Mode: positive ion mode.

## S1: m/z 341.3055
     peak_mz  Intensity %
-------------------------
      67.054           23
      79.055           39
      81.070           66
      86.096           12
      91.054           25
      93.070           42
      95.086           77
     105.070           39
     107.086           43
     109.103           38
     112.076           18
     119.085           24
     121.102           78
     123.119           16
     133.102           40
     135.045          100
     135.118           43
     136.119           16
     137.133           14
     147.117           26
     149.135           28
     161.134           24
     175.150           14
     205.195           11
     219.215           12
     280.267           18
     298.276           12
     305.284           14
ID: Losses from the precursor: 2 H2O to 305.284. By mass alone: 123.119 C9H15+, 109.103 C8H13+, 86.096 C5H12N+. No formula scored well. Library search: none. Retention time: 6.2 min.

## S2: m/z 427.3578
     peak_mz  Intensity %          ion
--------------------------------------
      95.087            5     C7H11+
     109.101            8     C8H13+
     121.103            4     C9H13+
     133.101            5    C10H13+
     149.134            6    C11H17+
     151.076          100   C9H11O2+
     165.093           50  C10H13O2+
     166.096            8
     177.091            5  C11H13O2+
     205.124            6  C13H17O2+
     221.118            6
ID: Best ion formula, uncertain: C29H47O2+. Retention time: 6.2 min.
Ranked candidates for C29H46O2 [M+H]+: CCCCCC=CCC=CCCCCCCCC1(C)CCc2cc(O)c(C)c(C)c2O1: 17%; Stigmast-4-ene-3,6-dione, CCC(CCC(C)C1CCC2C3CC(=O)C4=CC(=O)CCC4(C)C3CCC12C)C(C)C: 5%; other: 78%

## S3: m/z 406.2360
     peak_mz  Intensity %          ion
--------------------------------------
      83.086            5     C6H11+
      95.087            4     C7H11+
     131.087            5    C10H11+
     145.097            7
     147.117            5
     149.096            8
     151.077          100   C9H11O2+
     152.080            5
     187.148            5
     191.110           15  C12H15O2+
     201.167            5    C15H21+
     370.276            5
     406.236           19  precursor
ID: [M+Na]+ of C24H33NO3; probably guineensine, CC(C)CNC(=O)C=CC=CCCCCCCC=Cc1ccc2c(c1)OCO2 or a near isomer. Likely class: Benzodioxoles. Another ion of the same compound would help confirm this. Retention time: 6.2 min.

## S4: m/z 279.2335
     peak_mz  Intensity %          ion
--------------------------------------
      67.054           25      C5H7+
      69.070            7      C5H9+
      71.085            5     C5H11+
      79.054           34      C6H7+
      81.069           76      C6H9+
      82.075            8
      83.086           13     C6H11+
      91.054            7      C7H7+
      93.070           21      C7H9+
      95.086          100     C7H11+
      96.090           10
      97.065           14     C6H9O+
      97.103            7     C7H13+
     107.086           28     C8H11+
     109.102           69     C8H13+
     119.086           18     C9H11+
     121.102           24     C9H13+
     123.118           32     C9H15+
     133.103           16    C10H13+
     135.118           14    C10H15+
     137.133           13    C10H17+
     145.103            6    C11H13+
     147.121            6
     149.131            9
     151.113            7   C10H15O+
     191.144            5 C13H19O+ (loss of C5H12O)
     195.141            8 C12H19O2+ (loss of C6H12)
     279.236            9  precursor
ID: Likely the lipid FA 18:3 (C18H30O2, [M+H]+). Retention time: 6.3 min.

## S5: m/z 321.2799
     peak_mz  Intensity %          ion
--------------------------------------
      67.054           18      C5H7+
      69.070           21      C5H9+
      79.053           26      C6H7+
      81.034           26     C5H5O+
      81.070           75      C6H9+
      83.086           14     C6H11+
      87.043           24    C4H7O2+
      91.053           28
      93.070           44      C7H9+
      95.049           25     C6H7O+
      95.086          100     C7H11+
      97.064           17     C6H9O+
     105.069           20      C8H9+
     107.085           38     C8H11+
     109.101           34     C8H13+
     113.060           54    C6H9O2+
     119.086           28     C9H11+
     121.102           35     C9H13+
     123.117           13     C9H15+
     131.086           12    C10H11+
     133.103           29    C10H13+
     135.119           19    C10H15+
     145.103           19    C11H13+
     147.117           18    C11H15+
     149.135           13    C11H17+
     161.136           11
     305.285           11
     321.280           25  precursor
ID: Ion C21H37O2+, likely [M+H]+ of C21H36O2; structure open. Retention time: 6.6 min.

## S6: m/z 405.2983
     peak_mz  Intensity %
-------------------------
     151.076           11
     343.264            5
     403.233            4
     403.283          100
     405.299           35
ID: Formula candidates: C20H41N2O6+ 0.23; C25H41O4+ 0.20. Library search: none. Retention time: 6.7 min.

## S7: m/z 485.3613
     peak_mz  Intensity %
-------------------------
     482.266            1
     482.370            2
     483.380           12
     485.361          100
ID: Composition C29H50NaO4+; not identified further. Another ion of the same compound would help confirm this. Retention time: 6.8 min.

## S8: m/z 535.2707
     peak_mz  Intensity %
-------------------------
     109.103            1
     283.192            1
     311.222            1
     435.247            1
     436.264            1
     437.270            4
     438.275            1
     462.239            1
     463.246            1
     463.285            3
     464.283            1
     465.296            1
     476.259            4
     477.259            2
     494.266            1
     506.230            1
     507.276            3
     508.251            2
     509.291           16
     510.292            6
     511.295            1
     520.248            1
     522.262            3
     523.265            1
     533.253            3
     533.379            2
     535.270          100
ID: Losses from the precursor: CO to 507.276. By mass alone: 109.103 C8H13+. No formula scored well. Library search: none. Retention time: 6.9 min.

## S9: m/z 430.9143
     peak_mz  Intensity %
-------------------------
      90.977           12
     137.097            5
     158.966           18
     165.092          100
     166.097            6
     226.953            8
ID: Likely salt cluster ion: C6O6F9Na4+. Retention time: 7.3 min.

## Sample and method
Organism or sample type: Homo sapiens
Acquired on: maXis
Method: positive polarity, maXis Q-TOF
Material: homogenized human fecal material
Project: NIST Human Fecal Material Standards Positive Polarity Q-TOF
Repository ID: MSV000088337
